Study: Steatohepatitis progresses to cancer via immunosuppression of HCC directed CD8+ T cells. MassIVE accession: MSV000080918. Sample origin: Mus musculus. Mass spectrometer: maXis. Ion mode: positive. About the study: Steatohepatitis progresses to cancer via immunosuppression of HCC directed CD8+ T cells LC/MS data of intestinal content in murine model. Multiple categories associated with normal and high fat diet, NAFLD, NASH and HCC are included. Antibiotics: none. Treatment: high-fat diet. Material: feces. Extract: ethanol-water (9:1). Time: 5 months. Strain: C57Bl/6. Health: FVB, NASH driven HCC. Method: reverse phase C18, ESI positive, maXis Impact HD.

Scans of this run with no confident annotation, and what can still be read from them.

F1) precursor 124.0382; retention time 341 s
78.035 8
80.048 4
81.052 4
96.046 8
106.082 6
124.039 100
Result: Main product ions: 80.048 C5H6N+, 78.035 C5H4N+. Likely formula C6H5NO2 ([M+H]+, ion C6H6NO2+).

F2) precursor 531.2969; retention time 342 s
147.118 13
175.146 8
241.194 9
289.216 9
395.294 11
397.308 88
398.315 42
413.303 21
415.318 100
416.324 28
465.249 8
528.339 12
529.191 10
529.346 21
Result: Composition C27H47O8S+; not identified further. This scan alone may not settle the call. Much of the strong signal is not assigned to this ion.

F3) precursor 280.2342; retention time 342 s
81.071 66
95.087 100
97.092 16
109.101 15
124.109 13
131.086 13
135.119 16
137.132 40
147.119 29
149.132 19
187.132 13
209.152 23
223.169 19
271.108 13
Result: Ion formula probably C18H31O2+. What was isolated is the M+1 isotope of that ion.

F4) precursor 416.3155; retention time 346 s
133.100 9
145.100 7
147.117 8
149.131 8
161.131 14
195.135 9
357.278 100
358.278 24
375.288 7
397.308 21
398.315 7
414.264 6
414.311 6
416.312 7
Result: Composition C26H42NO3+; not identified further. Likely class: Steroids and steroid derivatives. This scan alone may not settle the call. (p = 0.94)

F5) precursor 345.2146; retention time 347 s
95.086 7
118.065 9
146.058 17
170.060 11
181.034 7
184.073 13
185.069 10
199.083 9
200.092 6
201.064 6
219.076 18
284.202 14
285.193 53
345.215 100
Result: Likely formula C20H28N2O3 ([M+H]+, ion C20H29N2O3+). This scan alone may not settle the call. (p = 0.75)

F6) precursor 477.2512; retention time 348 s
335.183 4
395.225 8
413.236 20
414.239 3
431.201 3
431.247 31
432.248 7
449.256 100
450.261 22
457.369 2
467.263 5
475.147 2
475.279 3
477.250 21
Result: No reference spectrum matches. No formula scored well. Precursor loses CO to 449.256, CH2O2 to 431.247, CH2O2 + H2O to 413.236.

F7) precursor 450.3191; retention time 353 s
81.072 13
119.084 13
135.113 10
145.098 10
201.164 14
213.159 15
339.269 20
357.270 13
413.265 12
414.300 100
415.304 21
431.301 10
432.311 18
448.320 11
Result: Tentatively glycodeoxycholic acid, CC(CCC(=O)NCC(=O)O)C1CCC2C3CCC4CC(O)CCC4(C)C3CC(O)C12C or a related isomer (C26H43NO5, [M+H]+). Likely class: Steroids and steroid derivatives. (p = 0.55).
Chance of each structure for C26H43NO5 [M+H]+: 0.47 glycodeoxycholic acid, CC(CCC(=O)NCC(=O)O)C1CCC2C3CCC4CC(O)CCC4(C)C3CC(O)C12C | 0.53 something else

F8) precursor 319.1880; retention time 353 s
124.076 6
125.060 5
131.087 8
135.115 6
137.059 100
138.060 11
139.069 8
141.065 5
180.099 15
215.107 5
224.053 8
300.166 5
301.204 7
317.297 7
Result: Ion formula probably C19H27O4+. This scan alone may not settle the call. (p = 0.68)
